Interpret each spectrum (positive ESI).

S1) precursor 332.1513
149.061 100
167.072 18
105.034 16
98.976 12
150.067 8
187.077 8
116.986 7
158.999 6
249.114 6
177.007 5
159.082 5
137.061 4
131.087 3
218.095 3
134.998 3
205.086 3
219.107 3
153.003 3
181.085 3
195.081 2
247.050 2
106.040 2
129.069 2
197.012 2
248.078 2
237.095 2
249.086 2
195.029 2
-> Best ion formula, uncertain: C18H22NO5+. Retention time: 187 s.
Annotated peaks: 249.114 C14H17O4+ | 187.077 C12H11O2+ | 167.072 C9H11O3+ | 159.082 C11H11O+ | 149.061 C9H9O2+ | 105.034 C7H5O+

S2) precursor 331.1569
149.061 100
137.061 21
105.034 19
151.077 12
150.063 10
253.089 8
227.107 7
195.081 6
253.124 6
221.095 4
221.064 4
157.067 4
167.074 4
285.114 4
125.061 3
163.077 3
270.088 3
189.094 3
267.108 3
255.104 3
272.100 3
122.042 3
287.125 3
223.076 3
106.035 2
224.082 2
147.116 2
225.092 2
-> Ion C19H23O5+, likely [M+H]+ of C19H22O5; structure open. A better scan would help confirm this. Retention time: 198 s.
Annotated peaks: 253.124 C17H17O2+ | 227.107 C15H15O2+ | 221.095 C16H13O+ | 195.081 C14H11O+ | 151.077 C9H11O2+ | 149.061 C9H9O2+ | 137.061 C8H9O2+ | 105.034 C7H5O+

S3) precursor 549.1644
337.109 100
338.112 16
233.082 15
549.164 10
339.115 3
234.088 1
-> Tentatively COc1cc(C(=O)OCC2OC(Oc3cc(OC)c(OC)c(OC)c3)C(O)C(O)C2O)cc(OC)c1O or a related isomer (C24H30O13, [M+Na]+). Another ion of the same compound would help confirm this. Retention time: 224 s.
Annotated peaks: 549.164 C24H30NaO13+ precursor | 233.082 C13H13O4+

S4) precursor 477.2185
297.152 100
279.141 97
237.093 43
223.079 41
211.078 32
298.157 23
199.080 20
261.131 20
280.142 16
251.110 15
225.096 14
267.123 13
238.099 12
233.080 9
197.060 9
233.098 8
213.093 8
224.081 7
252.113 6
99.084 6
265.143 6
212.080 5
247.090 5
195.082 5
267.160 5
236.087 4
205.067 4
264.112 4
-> Ion C25H33O9+, likely [M+H]+ of C25H32O9; structure open. A better scan would help confirm this. Retention time: 226 s.
Annotated peaks: 279.141 C19H19O2+ | 267.160 C15H23O4+ | 267.123 C14H19O5+ | 265.143 C15H21O4+ | 261.131 C19H17O+ | 251.110 C17H15O2+ | 237.093 C16H13O2+ | 233.098 C17H13O+ | 233.080 C13H13O4+ | 225.096 C8H17O7+ | 213.093 C14H13O2+ | 205.067 C15H9O+ | 199.080 C6H15O7+ | 197.060 C13H9O2+ | 195.082 C14H11O+

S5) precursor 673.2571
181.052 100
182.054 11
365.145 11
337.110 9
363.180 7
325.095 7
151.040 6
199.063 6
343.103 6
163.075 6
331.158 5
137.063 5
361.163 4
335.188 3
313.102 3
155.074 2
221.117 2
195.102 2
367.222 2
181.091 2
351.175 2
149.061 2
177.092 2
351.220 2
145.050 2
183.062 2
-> Ion C34H41O14+, likely [M+H]+ of C34H40O14; structure open. A better scan would help confirm this. Retention time: 239 s.
Annotated peaks: 365.145 C15H25O10+ | 363.180 C20H27O6+ | 343.103 C15H19O9+ | 325.095 C15H17O8+ | 181.052 C9H9O4+ | 163.075 C10H11O2+ | 151.040 C8H7O3+

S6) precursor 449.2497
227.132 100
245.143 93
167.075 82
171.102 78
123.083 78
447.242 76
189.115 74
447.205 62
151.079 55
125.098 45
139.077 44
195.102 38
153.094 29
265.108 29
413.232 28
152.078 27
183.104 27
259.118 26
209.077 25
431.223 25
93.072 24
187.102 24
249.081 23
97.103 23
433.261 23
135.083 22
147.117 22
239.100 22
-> Precursor loses 2 H2O to 413.232. Small ions: 125.098 C8H13O+, 97.103 C7H13+. Retention time: 256 s.

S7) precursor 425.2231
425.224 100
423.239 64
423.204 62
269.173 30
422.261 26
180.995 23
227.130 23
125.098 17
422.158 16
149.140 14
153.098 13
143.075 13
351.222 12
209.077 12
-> Precursor loses C2H2O3 to 351.222. Small ions: 149.140 C5H17N4O+. Retention time: 267 s.

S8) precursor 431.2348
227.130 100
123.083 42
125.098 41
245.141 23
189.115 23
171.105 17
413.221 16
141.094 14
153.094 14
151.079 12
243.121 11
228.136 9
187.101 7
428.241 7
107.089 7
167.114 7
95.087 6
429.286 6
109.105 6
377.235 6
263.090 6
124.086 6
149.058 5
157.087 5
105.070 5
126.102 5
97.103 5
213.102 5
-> Small ions: 125.098 C8H13O+, 95.087 C7H11+. Retention time: 277 s.

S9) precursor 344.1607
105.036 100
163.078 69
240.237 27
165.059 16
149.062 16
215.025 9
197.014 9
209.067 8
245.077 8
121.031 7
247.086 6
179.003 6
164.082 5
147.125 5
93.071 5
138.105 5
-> Small ions: 147.125 C5H15N4O+, 93.071 C7H9+. Retention time: 313 s.

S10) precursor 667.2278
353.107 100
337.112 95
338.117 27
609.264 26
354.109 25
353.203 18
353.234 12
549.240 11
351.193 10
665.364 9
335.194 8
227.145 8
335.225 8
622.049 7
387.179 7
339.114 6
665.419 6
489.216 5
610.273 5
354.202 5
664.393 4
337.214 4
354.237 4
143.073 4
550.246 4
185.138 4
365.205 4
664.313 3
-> Candidate ion formulas, none certain: C35H36N2NaO10+ (80% of fragment height). Retention time: 315 s.

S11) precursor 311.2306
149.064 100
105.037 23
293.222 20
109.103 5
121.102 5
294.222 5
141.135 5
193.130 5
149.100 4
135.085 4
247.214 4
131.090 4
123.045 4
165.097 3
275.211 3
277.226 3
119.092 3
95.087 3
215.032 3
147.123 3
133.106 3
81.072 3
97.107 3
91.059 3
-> Precursor loses H2O to 293.222. Small ions: 109.103 C8H13+. Retention time: 375 s.

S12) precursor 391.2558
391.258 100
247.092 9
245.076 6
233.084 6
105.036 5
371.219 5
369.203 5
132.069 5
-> Best ion formula, uncertain: C20H36N2NaO4+. Another ion of the same compound would help confirm this. Retention time: 377 s.

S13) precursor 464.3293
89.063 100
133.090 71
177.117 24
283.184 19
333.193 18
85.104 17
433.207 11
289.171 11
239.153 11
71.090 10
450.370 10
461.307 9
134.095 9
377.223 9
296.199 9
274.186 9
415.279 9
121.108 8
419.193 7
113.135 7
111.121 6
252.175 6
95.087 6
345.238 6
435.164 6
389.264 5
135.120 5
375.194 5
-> Small ions: 95.087 C7H11+. Retention time: 440 s.

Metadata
Organism or sample type: Homo sapiens
MS platform: maXis
Study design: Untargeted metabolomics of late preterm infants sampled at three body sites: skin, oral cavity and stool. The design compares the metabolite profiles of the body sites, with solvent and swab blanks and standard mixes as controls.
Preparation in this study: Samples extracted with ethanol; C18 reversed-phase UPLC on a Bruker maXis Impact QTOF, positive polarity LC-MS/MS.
Clinical group: healthy late preterm infant
Material: skin swab
Method: C18 RP-UPLC maXis Impact positive mode
Accession: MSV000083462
